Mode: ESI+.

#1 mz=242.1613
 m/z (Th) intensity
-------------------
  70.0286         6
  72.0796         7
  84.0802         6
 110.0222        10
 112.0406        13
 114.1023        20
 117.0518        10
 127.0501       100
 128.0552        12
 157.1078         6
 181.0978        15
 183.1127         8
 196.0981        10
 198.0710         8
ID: Low-mass fragments fit 127.0501 C5H7N2O2+, 114.1023 C5H12N3+, 84.0802 C5H10N+. No formula scored well. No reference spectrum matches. RT = 0.5 min

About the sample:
Source given for the study: food metagenome
Acquired on: maXis
Preparation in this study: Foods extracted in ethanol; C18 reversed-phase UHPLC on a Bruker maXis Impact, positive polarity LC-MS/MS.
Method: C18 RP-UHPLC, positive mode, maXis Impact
Dose: 1x dilution
Extract: ethanol
Material: food
Data set: FOOD Project - Plate 1
Tags: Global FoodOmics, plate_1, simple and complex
